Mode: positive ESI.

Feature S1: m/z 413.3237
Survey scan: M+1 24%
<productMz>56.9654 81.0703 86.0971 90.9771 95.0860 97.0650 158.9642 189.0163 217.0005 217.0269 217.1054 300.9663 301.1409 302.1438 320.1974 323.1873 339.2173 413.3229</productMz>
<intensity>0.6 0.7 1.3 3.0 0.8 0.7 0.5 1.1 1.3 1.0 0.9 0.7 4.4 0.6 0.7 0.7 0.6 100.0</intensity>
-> Low-mass fragments fit 97.0650 C6H9O+, 95.0860 C7H11+, 86.0971 C5H12N+, 81.0703 C6H9+. It comes off at 582 s. CE 40.

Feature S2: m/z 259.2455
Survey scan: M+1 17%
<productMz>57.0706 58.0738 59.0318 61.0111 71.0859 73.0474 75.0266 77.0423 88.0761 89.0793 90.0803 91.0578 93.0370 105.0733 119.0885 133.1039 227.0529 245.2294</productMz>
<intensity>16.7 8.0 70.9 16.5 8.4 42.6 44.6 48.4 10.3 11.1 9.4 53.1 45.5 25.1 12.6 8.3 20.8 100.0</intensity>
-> Low-mass fragments fit 71.0859 C5H11+, 57.0706 C4H9+. It comes off at 582 s. CE 40.

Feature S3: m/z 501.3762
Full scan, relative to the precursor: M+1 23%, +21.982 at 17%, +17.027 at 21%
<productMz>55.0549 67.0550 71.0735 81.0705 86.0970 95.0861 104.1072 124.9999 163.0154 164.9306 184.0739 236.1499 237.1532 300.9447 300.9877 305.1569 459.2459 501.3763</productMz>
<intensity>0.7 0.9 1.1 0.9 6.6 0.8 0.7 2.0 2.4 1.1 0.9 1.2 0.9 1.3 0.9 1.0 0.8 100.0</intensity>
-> Low-mass fragments fit 104.1072 C5H14NO+, 95.0861 C7H11+, 86.0970 C5H12N+, 81.0705 C6H9+, 67.0550 C5H7+, 55.0549 C4H7+. Tentative formulas, best first: C22H54N4O6P+, score 0.24. It comes off at 583 s. CE 40.

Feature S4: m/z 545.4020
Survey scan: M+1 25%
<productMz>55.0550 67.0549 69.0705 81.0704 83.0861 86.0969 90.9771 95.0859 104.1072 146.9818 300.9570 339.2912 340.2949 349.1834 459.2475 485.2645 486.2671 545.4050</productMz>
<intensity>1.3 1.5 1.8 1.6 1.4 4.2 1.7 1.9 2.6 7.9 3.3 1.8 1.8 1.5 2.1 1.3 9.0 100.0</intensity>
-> Low-mass fragments fit 104.1072 C5H14NO+, 95.0859 C7H11+, 86.0969 C5H12N+, 83.0861 C6H11+, 81.0704 C6H9+, 69.0705 C5H9+, 67.0549 C5H7+, 55.0550 C4H7+. It comes off at 583 s. CE 40.

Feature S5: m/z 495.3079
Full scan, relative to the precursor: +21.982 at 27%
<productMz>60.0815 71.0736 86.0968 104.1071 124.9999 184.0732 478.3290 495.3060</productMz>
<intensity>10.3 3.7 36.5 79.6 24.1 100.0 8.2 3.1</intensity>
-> Low-mass fragments fit 104.1071 C5H14NO+, 86.0968 C5H12N+, 60.0815 C3H10N+. It comes off at 583 s. CE 40.

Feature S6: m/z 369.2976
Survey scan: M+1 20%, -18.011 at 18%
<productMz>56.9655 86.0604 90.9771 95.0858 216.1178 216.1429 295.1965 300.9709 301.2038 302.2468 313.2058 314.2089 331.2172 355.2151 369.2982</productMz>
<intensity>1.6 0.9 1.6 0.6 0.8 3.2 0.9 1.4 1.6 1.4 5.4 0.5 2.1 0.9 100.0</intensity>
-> Low-mass fragments fit 95.0858 C7H11+, 86.0604 C4H8NO+. It comes off at 583 s. CE 40.

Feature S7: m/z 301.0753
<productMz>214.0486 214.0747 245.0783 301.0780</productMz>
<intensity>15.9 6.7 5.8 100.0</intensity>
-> Ion formula probably C14H13N4O2S+. Confidence 0.54. The spectrum may be mixed. It comes off at 583 s. CE 40.
Assigned peaks: 214.0486 = C10H6N4O2+• | 214.0747 = C12H10N2O2+• | 301.0780 = C14H13N4O2S+ precursor

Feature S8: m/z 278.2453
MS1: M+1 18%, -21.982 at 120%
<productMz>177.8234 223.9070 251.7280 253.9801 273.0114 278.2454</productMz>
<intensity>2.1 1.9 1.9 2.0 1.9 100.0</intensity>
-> The ion is C16H33NNaO+. This ion alone may not settle the call. It comes off at 583 s. CE 40.

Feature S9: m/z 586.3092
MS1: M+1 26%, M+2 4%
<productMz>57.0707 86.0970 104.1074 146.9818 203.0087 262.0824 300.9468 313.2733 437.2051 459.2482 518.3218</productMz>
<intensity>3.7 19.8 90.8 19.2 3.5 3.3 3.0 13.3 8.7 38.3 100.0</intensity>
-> Low-mass fragments fit 104.1074 C5H14NO+, 86.0970 C5H12N+. It comes off at 584 s. CE 40.

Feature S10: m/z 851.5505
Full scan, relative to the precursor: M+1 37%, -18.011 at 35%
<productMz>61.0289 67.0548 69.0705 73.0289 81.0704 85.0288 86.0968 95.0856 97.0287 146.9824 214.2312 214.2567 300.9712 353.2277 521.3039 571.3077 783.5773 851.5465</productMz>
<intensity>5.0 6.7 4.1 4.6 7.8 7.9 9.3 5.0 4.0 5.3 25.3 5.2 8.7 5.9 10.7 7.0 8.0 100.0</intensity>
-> Low-mass fragments fit 97.0287 C5H5O2+, 95.0856 C7H11+, 86.0968 C5H12N+, 85.0288 C4H5O2+, 81.0704 C6H9+, 73.0289 C3H5O2+, 69.0705 C5H9+, 67.0548 C5H7+, 61.0289 C2H5O2+. It comes off at 584 s. CE 40.

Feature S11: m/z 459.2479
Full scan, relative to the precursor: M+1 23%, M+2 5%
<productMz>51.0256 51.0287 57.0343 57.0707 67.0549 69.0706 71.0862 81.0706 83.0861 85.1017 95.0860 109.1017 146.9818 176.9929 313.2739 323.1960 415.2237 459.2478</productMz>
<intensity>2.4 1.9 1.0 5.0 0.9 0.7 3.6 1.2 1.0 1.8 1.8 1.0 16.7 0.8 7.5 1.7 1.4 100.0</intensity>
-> Ion formula probably C21H41NaO7P+. Confidence 0.59. It comes off at 584 s. CE 40.
Assigned peaks: 57.0343 = C3H5O+ | 57.0707 = C4H9+ | 67.0549 = C5H7+ | 69.0706 = C5H9+ | 71.0862 = C5H11+ | 81.0706 = C6H9+ | 83.0861 = C6H11+ | 85.1017 = C6H13+ | 95.0860 = C7H11+ | 109.1017 = C8H13+ | 146.9818 = C2H5NaO4P+ | 176.9929 = C3H7NaO5P+ | 313.2739 = C19H37O3+ | 459.2478 = C21H41NaO7P+ precursor
Possible structures for C21H41O7P [M+Na]+ (probability): CCCCCCCCCCCCCCCC(=O)OCC(O)COP1(=O)OCCO1 (in silico): 0.12 | none of these: 0.88

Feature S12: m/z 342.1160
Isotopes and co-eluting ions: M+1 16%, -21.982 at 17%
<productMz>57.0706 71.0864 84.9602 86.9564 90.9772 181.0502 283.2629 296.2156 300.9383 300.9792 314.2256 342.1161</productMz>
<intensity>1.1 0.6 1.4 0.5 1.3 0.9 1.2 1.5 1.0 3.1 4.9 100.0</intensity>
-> Low-mass fragments fit 71.0864 C5H11+, 57.0706 C4H9+. It comes off at 585 s. CE 40.

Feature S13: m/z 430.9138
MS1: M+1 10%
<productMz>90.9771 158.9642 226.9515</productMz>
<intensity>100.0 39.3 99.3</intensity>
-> Likely inorganic or metal-containing ion. Confidence 0.80. It comes off at 585 s. CE 40.

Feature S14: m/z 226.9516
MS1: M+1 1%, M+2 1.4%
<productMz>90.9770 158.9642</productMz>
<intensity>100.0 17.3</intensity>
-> Probably not a sample metabolite as such: salt cluster ion, C3HO4F3Na3+. Confidence 0.97. It comes off at 585 s. CE 40.

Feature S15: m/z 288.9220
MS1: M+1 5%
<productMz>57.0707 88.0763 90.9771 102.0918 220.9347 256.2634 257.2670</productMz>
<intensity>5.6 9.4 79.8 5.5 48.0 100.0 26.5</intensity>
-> Likely inorganic or metal-containing ion. This scan alone may not settle the call. Confidence 0.78. It comes off at 585 s. CE 40.

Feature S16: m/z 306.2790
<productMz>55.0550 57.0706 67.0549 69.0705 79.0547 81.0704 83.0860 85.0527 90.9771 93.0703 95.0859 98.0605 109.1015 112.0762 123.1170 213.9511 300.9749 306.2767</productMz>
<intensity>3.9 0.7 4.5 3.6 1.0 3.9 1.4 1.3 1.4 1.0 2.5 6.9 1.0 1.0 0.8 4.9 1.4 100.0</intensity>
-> Low-mass fragments fit 123.1170 C9H15+, 112.0762 C6H10NO+, 109.1015 C8H13+, 98.0605 C5H8NO+, 95.0859 C7H11+, 93.0703 C7H9+, 83.0860 C6H11+, 81.0704 C6H9+, 79.0547 C6H7+, 69.0705 C5H9+, 67.0549 C5H7+, 57.0706 C4H9+, 55.0550 C4H7+. The spectrum may be mixed. It comes off at 585 s. CE 40.

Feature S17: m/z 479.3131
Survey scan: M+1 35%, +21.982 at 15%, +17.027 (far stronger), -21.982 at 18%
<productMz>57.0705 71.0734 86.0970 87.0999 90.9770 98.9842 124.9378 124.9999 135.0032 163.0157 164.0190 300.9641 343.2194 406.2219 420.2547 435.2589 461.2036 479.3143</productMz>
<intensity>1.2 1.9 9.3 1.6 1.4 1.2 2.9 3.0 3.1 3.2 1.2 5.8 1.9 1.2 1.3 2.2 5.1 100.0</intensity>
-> Low-mass fragments fit 86.0970 C5H12N+, 57.0705 C4H9+. It comes off at 585 s. CE 40.

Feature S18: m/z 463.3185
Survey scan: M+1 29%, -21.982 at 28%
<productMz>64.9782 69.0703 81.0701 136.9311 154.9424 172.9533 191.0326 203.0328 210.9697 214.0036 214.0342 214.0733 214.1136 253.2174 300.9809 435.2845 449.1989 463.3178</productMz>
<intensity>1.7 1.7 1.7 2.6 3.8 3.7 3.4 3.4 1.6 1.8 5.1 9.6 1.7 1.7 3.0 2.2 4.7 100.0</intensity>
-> Low-mass fragments fit 81.0701 C6H9+, 69.0703 C5H9+. It comes off at 586 s. CE 40.

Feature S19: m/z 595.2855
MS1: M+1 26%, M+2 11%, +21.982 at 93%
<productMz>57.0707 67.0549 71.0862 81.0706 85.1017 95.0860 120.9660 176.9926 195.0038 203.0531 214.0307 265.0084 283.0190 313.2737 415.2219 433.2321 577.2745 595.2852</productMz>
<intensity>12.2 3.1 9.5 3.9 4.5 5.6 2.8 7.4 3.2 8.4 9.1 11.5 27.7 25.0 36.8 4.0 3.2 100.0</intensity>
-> Probably LPI 16:0, C25H49O12P, as [M+Na]+. Confidence 0.79. It comes off at 586 s. CE 40.
Assigned peaks: 57.0707 = C4H9+ | 67.0549 = C5H7+ | 71.0862 = C5H11+ | 81.0706 = C6H9+ | 85.1017 = C6H13+ | 95.0860 = C7H11+ | 176.9926 = C3H7NaO5P+ | 195.0038 = C3H9NaO6P+ | 203.0531 = C6H12NaO6+ | 265.0084 = C6H11NaO8P+ | 283.0190 = C6H13NaO9P+ | 313.2737 = C19H37O3+ | 415.2219 = C19H37NaO6P+ | 433.2321 = C19H39NaO7P+ | 577.2745 = C25H47NaO11P+ | 595.2852 = C25H49NaO12P+ precursor

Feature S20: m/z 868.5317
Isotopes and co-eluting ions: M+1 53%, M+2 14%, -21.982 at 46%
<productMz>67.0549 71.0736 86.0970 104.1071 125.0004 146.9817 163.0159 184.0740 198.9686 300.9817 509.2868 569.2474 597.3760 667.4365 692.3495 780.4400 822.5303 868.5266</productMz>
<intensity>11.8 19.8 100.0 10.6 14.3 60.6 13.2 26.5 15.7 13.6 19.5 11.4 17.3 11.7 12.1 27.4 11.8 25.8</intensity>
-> A weak lead: PC 36:4;O4, C44H80NO12P, [M+Na]+. Confidence 0.53. It comes off at 586 s. CE 40.
Assigned peaks: 67.0549 = C5H7+ | 86.0970 = C5H12N+ | 104.1071 = C5H14NO+ | 146.9817 = C2H5NaO4P+ | 667.4365 = C37H64O8P+ | 822.5303 = C43H78NNaO10P+ | 868.5266 = C44H80NNaO12P+ precursor

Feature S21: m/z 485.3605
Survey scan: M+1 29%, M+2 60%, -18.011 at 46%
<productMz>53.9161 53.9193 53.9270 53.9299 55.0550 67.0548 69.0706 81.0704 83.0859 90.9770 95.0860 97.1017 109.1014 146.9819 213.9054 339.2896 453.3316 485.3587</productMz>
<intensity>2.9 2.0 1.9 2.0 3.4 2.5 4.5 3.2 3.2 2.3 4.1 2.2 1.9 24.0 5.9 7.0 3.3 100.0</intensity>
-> Low-mass fragments fit 109.1014 C8H13+, 97.1017 C7H13+, 95.0860 C7H11+, 83.0859 C6H11+, 81.0704 C6H9+, 69.0706 C5H9+, 67.0548 C5H7+, 55.0550 C4H7+. It comes off at 586 s. CE 40.

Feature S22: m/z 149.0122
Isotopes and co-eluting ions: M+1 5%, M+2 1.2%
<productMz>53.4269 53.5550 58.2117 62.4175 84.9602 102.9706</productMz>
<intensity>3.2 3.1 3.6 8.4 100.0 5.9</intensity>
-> Probably not a sample metabolite as such: calcium adduct ion, CaC3H9O4+. Confidence 0.96. It comes off at 586 s. CE 40.

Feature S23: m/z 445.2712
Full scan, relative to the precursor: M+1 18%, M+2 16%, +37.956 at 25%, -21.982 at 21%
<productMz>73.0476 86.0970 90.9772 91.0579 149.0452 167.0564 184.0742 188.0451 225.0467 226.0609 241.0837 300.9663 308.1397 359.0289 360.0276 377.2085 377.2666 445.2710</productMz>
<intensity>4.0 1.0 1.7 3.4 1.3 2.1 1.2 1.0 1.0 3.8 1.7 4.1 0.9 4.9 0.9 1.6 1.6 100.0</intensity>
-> Neutral losses: C5H8 to 377.2085. Low-mass fragments fit 86.0970 C5H12N+. It comes off at 586 s. CE 40.

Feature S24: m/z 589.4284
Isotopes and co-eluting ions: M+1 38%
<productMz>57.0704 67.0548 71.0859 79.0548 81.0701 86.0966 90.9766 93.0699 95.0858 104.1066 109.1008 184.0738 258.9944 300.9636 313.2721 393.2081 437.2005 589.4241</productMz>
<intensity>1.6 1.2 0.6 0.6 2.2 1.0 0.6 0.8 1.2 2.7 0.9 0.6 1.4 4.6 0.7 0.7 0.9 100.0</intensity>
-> Low-mass fragments fit 109.1008 C8H13+, 104.1066 C5H14NO+, 95.0858 C7H11+, 93.0699 C7H9+, 86.0966 C5H12N+, 81.0701 C6H9+, 79.0548 C6H7+, 71.0859 C5H11+, 67.0548 C5H7+, 57.0704 C4H9+. It comes off at 587 s. CE 40.

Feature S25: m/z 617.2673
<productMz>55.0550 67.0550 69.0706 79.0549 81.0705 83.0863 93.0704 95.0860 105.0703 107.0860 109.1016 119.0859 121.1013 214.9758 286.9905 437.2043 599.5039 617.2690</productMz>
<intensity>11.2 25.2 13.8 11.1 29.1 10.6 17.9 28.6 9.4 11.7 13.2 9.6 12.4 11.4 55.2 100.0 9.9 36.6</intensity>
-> Neutral losses: C6H12O6 to 437.2043. Low-mass fragments fit 121.1013 C9H13+, 119.0859 C9H11+, 109.1016 C8H13+, 107.0860 C8H11+, 105.0703 C8H9+, 95.0860 C7H11+, 93.0704 C7H9+, 83.0863 C6H11+, 81.0705 C6H9+, 79.0549 C6H7+, 69.0706 C5H9+, 67.0550 C5H7+, 55.0550 C4H7+. Tentative formulas, best first: C29H42N2NaO11+, score 0.09. The spectrum may be mixed. It comes off at 587 s. CE 40.

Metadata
Organism: Triticum aestivum
Mass spectrometer: Thermo Q Exactive HF-X Orbitrap
Sample: extract: 80% methanol; method: positive polarity, C18; strain: Zhoumai 22; material: grain; cultivar: ZM22; chromatography: Reversed phase; Thermo Hypersil GOLD C18 (100 x 2.1mm, 1.9um)
Project: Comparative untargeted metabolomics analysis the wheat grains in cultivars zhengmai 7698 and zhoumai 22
